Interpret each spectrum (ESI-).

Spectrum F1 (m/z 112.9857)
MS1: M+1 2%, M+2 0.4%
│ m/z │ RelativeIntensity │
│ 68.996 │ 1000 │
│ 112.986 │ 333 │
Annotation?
Tentatively Trifluoroacetic acid, O=C(O)C(F)(F)F (C2HF3O2, [M-H]-). Likely class: Carboxylic acids and derivatives. RT = 8.3 min CE 33.
Peak formulas, by exact mass: 112.986 = precursor | 68.996 = CF3- (CO2 lost)
Ranked candidates for C2HF3O2 [M-H]-: Trifluoroacetic acid, O=C(O)C(F)(F)F 57% | something else 43%

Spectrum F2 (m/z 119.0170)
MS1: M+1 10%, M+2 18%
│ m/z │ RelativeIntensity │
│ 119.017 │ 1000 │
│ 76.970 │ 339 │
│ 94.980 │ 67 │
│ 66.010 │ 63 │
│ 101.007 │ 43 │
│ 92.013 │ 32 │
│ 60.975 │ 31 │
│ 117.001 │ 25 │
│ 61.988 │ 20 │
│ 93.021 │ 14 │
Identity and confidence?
Likely inorganic or metal-containing ion. RT = 8.2 min CE 33.

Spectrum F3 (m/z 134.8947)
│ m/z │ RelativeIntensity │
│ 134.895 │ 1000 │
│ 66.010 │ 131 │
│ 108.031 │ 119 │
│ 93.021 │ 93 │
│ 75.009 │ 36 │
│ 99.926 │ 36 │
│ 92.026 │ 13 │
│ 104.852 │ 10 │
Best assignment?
Formula: undetermined. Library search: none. RT = 8.3 min CE 33.

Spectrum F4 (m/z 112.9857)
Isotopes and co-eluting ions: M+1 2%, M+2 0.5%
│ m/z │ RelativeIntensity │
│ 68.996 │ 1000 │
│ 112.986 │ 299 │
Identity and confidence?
Tentatively Trifluoroacetic acid, O=C(O)C(F)(F)F (C2HF3O2, [M-H]-). Likely class: Carboxylic acids and derivatives. RT = 8.2 min CE 33.
Peak formulas, by exact mass: 112.986 = precursor | 68.996 = CF3- (CO2 lost)
Ranked candidates for C2HF3O2 [M-H]-: Trifluoroacetic acid, O=C(O)C(F)(F)F 57% | something else 43%

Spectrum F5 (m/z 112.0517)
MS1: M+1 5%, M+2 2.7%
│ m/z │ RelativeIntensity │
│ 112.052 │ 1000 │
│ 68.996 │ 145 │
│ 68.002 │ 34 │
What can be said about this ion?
Best ion formula, uncertain: C4H6N3O-. A better scan would help confirm this. RT = 8.2 min CE 33.

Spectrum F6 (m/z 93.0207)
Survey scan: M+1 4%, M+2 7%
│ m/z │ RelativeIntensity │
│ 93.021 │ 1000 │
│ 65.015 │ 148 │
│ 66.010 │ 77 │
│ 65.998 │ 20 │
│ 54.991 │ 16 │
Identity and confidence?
Likely formula C3H2N4 ([M-H]-, ion C3HN4-). RT = 8.3 min CE 33.

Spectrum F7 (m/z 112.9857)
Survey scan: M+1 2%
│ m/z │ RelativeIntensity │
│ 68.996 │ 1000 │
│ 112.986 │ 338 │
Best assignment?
Tentatively Trifluoroacetic acid, O=C(O)C(F)(F)F (C2HF3O2, [M-H]-). Likely class: Carboxylic acids and derivatives. RT = 8.4 min CE 33.
Peak formulas, by exact mass: 112.986 = precursor | 68.996 = CF3- (CO2 lost)
Ranked candidates for C2HF3O2 [M-H]-: Trifluoroacetic acid, O=C(O)C(F)(F)F 57% | something else 43%

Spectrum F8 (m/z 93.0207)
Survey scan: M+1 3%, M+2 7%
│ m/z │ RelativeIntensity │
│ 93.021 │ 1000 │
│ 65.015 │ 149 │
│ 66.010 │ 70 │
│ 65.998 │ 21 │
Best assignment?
Likely formula C3H2N4 ([M-H]-, ion C3HN4-). RT = 8.4 min CE 33.

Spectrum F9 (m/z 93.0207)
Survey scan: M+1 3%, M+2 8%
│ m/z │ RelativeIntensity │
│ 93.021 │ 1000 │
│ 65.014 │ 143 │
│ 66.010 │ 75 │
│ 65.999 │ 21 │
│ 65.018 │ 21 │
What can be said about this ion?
Likely formula C3H2N4 ([M-H]-, ion C3HN4-). RT = 8.5 min CE 33.

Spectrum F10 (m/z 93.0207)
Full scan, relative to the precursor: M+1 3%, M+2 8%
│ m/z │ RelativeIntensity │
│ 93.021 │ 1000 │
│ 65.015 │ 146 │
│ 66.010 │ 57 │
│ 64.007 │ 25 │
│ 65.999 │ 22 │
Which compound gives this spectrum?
Likely formula C3H2N4 ([M-H]-, ion C3HN4-). RT = 8.2 min CE 33.

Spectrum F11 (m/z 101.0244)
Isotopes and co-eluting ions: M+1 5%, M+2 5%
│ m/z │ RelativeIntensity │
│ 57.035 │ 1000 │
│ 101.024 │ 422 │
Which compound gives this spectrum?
The ion is C4H5O3-. A better scan would help confirm this. RT = 8.4 min CE 33.
Peak formulas, by exact mass: 101.024 = precursor | 57.035 = C3H5O- (CO2 lost)

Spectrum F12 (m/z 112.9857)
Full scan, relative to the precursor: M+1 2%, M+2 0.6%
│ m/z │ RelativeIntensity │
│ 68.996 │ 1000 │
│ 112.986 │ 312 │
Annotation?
Tentatively Trifluoroacetic acid, O=C(O)C(F)(F)F (C2HF3O2, [M-H]-). Likely class: Carboxylic acids and derivatives. RT = 8.5 min CE 33.
Peak formulas, by exact mass: 112.986 = precursor | 68.996 = CF3- (CO2 lost)
Ranked candidates for C2HF3O2 [M-H]-: Trifluoroacetic acid, O=C(O)C(F)(F)F 57% | something else 43%

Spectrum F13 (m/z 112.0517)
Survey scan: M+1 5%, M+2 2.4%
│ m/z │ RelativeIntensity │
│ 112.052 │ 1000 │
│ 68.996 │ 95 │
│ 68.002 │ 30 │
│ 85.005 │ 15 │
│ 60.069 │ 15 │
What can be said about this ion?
Likely formula C4H7N3O ([M-H]-, ion C4H6N3O-). RT = 8.4 min CE 33.

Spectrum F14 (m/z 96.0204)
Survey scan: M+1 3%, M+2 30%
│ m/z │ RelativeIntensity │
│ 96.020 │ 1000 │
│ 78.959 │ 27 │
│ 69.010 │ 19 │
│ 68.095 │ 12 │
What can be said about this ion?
The ion is C3H2N3O-. A better scan would help confirm this. RT = 8.2 min CE 33.

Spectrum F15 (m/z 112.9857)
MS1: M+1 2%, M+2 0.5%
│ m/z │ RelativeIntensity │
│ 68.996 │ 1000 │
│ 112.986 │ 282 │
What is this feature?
Tentatively Trifluoroacetic acid, O=C(O)C(F)(F)F (C2HF3O2, [M-H]-). Likely class: Carboxylic acids and derivatives. RT = 8.6 min CE 33.
Peak formulas, by exact mass: 112.986 = precursor | 68.996 = CF3- (CO2 lost)
Ranked candidates for C2HF3O2 [M-H]-: Trifluoroacetic acid, O=C(O)C(F)(F)F 57% | something else 43%

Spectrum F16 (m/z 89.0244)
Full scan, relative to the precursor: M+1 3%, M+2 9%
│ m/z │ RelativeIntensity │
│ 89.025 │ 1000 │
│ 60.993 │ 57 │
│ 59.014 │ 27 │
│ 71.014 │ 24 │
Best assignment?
Likely formula C3H6O3 ([M-H]-, ion C3H5O3-). RT = 8.4 min CE 33.
Peak formulas, by exact mass: 89.025 = precursor | 71.014 = C3H3O2- (H2O lost) | 60.993 = CHO3- (C2H4 lost) | 59.014 = C2H3O2- (CH2O lost)
Ranked candidates for C3H6O3 [M-H]-: 3-hydroxypropionic acid, O=C(O)CCO 48% | Dihydroxyacetone, O=C(CO)CO 14% | oxetane-2,2-diol, OC1(O)CCO1 3% | something else 35%

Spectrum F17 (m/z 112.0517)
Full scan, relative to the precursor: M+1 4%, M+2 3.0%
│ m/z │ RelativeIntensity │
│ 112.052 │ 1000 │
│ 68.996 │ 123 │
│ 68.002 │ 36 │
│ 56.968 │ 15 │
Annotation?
Best ion formula, uncertain: C4H6N3O-. A better scan would help confirm this. RT = 8.3 min CE 33.

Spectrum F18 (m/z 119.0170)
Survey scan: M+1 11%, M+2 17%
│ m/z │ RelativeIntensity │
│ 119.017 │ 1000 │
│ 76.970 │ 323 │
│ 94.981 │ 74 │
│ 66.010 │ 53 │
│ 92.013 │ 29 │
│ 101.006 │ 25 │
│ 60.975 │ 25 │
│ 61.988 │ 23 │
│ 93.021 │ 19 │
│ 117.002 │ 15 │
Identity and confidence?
Likely inorganic or metal-containing ion. RT = 8.5 min CE 33.

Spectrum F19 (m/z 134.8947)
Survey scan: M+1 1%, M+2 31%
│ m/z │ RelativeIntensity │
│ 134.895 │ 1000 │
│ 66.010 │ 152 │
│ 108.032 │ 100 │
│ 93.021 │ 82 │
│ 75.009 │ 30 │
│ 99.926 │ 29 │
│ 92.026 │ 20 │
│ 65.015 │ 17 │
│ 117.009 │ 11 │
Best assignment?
Formula: undetermined. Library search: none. RT = 8.4 min CE 33.

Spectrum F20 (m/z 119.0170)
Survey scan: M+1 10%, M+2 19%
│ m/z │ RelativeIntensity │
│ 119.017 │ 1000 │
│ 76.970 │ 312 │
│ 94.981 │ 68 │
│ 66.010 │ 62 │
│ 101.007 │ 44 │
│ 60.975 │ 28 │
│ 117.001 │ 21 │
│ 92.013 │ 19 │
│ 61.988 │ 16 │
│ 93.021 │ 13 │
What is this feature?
Likely inorganic or metal-containing ion. RT = 8.6 min CE 33.

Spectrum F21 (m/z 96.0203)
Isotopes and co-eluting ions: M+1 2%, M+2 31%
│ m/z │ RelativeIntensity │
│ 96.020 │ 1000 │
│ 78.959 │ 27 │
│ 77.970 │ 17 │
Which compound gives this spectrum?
The ion is C3H2N3O-. A better scan would help confirm this. RT = 8.4 min CE 33.

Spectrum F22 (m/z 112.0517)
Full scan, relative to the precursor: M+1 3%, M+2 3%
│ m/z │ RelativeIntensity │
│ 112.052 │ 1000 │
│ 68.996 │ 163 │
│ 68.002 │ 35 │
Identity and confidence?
The ion is C4H6N3O-. A better scan would help confirm this. RT = 8.6 min CE 33.

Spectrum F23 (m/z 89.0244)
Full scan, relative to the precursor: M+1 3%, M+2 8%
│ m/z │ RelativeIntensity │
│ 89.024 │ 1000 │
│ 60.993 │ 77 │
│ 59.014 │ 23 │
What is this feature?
Likely Dihydroxyacetone, O=C(CO)CO or a close isomer (C3H6O3, [M-H]-). RT = 8.6 min CE 33.
Peak formulas, by exact mass: 89.024 = precursor | 60.993 = CHO3- (C2H4 lost) | 59.014 = C2H3O2- (CH2O lost)
Ranked candidates for C3H6O3 [M-H]-: Dihydroxyacetone, O=C(CO)CO 34% | Lactic acid, CC(O)C(=O)O 15% | 3-hydroxypropionic acid, O=C(O)CCO 7% | something else 44%

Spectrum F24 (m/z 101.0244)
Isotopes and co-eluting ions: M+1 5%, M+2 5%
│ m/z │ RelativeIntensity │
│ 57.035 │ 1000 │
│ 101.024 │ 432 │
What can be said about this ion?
The ion is C4H5O3-. A better scan would help confirm this. RT = 8.5 min CE 33.
Peak formulas, by exact mass: 101.024 = precursor | 57.035 = C3H5O- (CO2 lost)

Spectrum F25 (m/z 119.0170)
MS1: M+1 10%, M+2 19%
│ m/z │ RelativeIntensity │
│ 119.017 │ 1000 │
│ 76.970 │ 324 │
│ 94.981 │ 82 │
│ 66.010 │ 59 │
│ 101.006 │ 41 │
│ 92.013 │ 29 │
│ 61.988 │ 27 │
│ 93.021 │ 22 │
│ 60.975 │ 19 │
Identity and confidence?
Likely inorganic or metal-containing ion. RT = 8.4 min CE 33.

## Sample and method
Instrument: Thermo Orbitrap Exploris 120
Run type: pooled QC
Sample: chromatography: HILIC; ACQUITY UPLC BEH Amide (150 x 2.1 mm, 1.7 μm); material: Colon
Data set: The colon tissues from TIGARf/f mice,DSS-induced TIGARf/f mice,TIGARf/fVil1-Cre mice and DSS-induced TIGARf/fVil1-Cre mice
